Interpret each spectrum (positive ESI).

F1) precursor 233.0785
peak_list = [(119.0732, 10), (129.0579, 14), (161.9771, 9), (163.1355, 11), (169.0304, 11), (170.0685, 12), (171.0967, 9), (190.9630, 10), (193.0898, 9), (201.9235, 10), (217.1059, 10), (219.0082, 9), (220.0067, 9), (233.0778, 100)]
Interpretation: Ion formula probably C11H14NaO4+. Another ion of the same compound would help confirm this. Retention time: 231 s.

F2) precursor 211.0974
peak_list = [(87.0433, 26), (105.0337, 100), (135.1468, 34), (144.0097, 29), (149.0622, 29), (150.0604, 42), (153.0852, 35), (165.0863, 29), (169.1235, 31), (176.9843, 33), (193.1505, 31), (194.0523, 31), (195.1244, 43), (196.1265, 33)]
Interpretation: Ion formula probably C11H15O4+. This scan alone may not settle the call. Some main peaks are unassigned, so the spectrum may be mixed. Retention time: 233 s.

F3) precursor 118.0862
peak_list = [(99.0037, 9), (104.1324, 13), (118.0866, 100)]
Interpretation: Ion formula probably C5H12NO2+. This scan alone may not settle the call. Retention time: 236 s.

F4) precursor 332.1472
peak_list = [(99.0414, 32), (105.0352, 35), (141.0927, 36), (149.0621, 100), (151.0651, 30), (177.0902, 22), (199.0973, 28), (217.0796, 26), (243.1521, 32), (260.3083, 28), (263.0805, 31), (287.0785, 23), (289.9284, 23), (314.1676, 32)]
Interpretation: Ion formula probably C18H22NO5+. This scan alone may not settle the call. Some main peaks are unassigned, so the spectrum may be mixed. Retention time: 246 s.

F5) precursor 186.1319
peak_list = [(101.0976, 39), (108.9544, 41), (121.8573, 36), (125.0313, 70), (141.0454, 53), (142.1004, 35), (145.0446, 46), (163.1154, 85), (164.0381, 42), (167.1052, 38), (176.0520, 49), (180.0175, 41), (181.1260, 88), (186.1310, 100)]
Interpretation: Formula: undetermined. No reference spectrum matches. Retention time: 247 s.

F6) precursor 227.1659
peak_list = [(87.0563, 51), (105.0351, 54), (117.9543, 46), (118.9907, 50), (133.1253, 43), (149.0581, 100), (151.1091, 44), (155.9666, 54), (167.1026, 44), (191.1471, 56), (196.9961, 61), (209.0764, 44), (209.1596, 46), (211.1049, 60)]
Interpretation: Ion formula probably C13H23O3+. This scan alone may not settle the call. Some main peaks are unassigned, so the spectrum may be mixed. Retention time: 247 s.

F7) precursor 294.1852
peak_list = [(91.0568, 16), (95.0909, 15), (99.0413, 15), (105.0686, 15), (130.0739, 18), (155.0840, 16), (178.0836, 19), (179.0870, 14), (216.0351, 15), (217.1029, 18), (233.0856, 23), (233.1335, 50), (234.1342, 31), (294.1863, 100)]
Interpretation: Ion formula probably C20H24NO+. Retention time: 257 s.

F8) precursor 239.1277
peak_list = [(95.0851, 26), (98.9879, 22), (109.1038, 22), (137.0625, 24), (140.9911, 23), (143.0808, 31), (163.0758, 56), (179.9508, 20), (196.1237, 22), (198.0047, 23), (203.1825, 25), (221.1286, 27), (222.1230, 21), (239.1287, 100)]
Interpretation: The ion is C13H19O4+. This scan alone may not settle the call. Some main peaks are unassigned, so the spectrum may be mixed. Retention time: 258 s.

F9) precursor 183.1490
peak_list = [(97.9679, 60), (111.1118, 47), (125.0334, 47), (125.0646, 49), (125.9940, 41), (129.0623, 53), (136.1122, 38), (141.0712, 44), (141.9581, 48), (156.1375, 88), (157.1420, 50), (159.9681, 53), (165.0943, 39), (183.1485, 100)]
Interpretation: The ion is C10H19N2O+. This scan alone may not settle the call. Some main peaks are unassigned, so the spectrum may be mixed. Retention time: 262 s.

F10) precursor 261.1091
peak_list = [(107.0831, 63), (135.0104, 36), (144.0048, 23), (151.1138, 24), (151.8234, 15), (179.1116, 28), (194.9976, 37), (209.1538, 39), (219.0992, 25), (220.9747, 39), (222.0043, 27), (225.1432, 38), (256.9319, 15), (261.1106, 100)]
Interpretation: Ion formula probably C13H18NaO4+. This scan alone may not settle the call. Some main peaks are unassigned, so the spectrum may be mixed. Retention time: 263 s.

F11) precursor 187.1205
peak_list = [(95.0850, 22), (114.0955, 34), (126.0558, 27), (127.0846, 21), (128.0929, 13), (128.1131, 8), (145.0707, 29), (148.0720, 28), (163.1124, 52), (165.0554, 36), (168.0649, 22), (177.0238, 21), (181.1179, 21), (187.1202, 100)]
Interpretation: Ion formula probably C10H16N2Na+. Another ion of the same compound would help confirm this. Some main peaks are unassigned, so the spectrum may be mixed. Retention time: 265 s.

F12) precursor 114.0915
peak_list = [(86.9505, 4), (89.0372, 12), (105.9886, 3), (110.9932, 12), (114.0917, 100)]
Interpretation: Ion formula probably C6H12NO+. Retention time: 267 s.

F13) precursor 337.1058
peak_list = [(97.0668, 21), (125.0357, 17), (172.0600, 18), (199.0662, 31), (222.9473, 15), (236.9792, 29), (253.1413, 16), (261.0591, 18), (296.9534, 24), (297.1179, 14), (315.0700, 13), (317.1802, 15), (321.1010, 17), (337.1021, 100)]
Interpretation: Ion formula probably C18H18NaO5+. Another ion of the same compound would help confirm this. Some main peaks are unassigned, so the spectrum may be mixed. Retention time: 268 s.

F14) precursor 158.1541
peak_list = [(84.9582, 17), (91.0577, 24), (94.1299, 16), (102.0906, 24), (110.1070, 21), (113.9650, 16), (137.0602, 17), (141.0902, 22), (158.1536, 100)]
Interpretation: Ion C9H20NO+, likely [M+H]+ of C9H19NO; structure open. Some main peaks are unassigned, so the spectrum may be mixed. Retention time: 272 s.

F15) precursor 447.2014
peak_list = [(103.0539, 13, "C8H7+"), (133.0652, 100, "C9H9O+"), (134.0735, 21, "C9H10O+•"), (139.1113, 15, "C9H15O+"), (147.0651, 12, "C6H11O4+"), (151.0737, 13), (156.0858, 12), (251.0392, 12), (262.1235, 13), (279.1226, 21, "C15H19O5+"), (297.1343, 49, "C15H21O6+"), (298.1373, 12), (429.1915, 48, "C24H29O7+"), (430.1968, 12)]
Interpretation: Ion formula probably C24H31O8+. Retention time: 272 s.

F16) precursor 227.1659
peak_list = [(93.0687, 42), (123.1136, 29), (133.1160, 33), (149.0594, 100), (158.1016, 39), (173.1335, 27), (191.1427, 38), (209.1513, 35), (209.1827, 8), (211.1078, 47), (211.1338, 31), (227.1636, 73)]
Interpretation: Ion formula probably C13H23O3+. This scan alone may not settle the call. Some main peaks are unassigned, so the spectrum may be mixed. Retention time: 273 s.

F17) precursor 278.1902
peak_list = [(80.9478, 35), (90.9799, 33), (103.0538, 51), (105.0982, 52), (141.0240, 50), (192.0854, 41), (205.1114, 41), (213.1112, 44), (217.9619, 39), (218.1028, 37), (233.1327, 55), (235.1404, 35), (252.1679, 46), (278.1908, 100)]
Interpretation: Ion formula probably C20H24N+. Some main peaks are unassigned, so the spectrum may be mixed. Retention time: 276 s.

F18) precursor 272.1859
peak_list = [(123.1158, 13, "C9H15+"), (137.0951, 14, "C9H13O+"), (151.1139, 19), (195.0949, 15), (195.1371, 100, "C12H19O2+"), (195.1810, 16), (196.1416, 13), (213.1084, 15), (217.1937, 15), (231.9566, 15), (254.9475, 14), (255.1602, 84, "C14H23O4+"), (256.1654, 15), (272.1872, 15, "precursor")]
Interpretation: Ion formula probably C14H26NO4+. Retention time: 278 s.

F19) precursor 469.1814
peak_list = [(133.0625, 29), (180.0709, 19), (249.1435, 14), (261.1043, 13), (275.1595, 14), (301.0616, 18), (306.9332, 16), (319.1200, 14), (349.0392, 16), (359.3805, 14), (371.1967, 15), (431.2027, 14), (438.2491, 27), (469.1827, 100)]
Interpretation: Ion formula probably C24H30NaO8+. Another ion of the same compound would help confirm this. Some main peaks are unassigned, so the spectrum may be mixed. Retention time: 281 s.

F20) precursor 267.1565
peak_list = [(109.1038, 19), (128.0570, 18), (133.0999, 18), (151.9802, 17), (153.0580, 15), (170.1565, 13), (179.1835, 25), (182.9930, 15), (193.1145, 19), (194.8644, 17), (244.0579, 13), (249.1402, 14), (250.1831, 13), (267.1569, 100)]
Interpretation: The ion is C13H24NaO4+. Another ion of the same compound would help confirm this. Some main peaks are unassigned, so the spectrum may be mixed. Retention time: 282 s.

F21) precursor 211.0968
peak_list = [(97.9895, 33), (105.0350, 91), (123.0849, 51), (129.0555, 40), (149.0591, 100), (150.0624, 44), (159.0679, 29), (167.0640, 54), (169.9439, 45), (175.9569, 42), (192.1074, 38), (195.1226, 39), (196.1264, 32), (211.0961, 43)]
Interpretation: Ion formula probably C11H15O4+. Some main peaks are unassigned, so the spectrum may be mixed. Retention time: 283 s.

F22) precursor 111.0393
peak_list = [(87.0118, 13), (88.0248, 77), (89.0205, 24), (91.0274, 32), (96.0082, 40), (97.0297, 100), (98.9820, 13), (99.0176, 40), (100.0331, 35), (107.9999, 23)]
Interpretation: Formula: undetermined. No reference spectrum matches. Retention time: 286 s.

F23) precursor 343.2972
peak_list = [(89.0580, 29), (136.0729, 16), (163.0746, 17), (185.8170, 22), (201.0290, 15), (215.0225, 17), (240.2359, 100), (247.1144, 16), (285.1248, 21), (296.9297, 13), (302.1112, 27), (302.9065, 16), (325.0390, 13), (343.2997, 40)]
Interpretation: Ion formula probably C19H39N2O3+. Some main peaks are unassigned, so the spectrum may be mixed. Retention time: 286 s.

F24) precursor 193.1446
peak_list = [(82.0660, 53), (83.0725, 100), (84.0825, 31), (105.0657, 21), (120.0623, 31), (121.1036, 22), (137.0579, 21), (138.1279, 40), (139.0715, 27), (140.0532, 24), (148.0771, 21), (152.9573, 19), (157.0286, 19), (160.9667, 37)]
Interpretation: Low-mass fragments fit 138.1279 C9H16N+, 82.0660 C5H8N+. Formula: undetermined. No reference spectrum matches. Retention time: 291 s.

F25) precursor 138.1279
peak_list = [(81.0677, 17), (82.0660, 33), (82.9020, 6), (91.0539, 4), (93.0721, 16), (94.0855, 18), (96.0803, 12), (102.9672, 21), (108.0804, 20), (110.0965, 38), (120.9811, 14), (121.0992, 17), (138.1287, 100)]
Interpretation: The ion is C9H16N+. Retention time: 292 s.

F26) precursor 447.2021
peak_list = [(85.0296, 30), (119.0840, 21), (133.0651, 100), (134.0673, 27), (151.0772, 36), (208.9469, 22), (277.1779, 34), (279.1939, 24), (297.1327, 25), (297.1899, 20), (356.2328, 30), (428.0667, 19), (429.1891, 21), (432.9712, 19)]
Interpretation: Ion formula probably C24H31O8+. This scan alone may not settle the call. Some main peaks are unassigned, so the spectrum may be mixed. Retention time: 294 s.

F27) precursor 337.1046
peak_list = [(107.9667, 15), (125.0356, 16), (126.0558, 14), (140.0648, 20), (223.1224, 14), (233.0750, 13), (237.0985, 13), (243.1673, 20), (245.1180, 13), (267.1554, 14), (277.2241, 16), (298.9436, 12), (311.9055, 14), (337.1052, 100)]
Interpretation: The ion is C18H18NaO5+. Another ion of the same compound would help confirm this. Retention time: 299 s.

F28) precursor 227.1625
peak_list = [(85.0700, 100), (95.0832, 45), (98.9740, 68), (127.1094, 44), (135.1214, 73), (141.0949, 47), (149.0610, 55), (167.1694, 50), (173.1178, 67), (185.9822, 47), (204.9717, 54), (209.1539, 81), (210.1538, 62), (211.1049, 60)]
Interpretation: Ion formula probably C13H23O3+. This scan alone may not settle the call. Some main peaks are unassigned, so the spectrum may be mixed. Retention time: 303 s.

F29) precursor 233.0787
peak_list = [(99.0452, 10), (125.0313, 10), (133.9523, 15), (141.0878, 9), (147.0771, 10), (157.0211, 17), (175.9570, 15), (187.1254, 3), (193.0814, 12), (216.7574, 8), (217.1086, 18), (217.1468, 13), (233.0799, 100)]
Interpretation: Ion formula probably C11H14NaO4+. This scan alone may not settle the call. Retention time: 304 s.

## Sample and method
Species named by the depositors: Homo sapiens
MS platform: maXis
Preparation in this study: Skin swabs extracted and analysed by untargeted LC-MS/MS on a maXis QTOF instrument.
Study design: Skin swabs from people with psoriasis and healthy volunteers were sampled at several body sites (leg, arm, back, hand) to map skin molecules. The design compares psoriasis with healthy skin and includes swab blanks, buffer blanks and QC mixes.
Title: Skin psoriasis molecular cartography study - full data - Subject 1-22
Keywords: Skin, Psoriasis
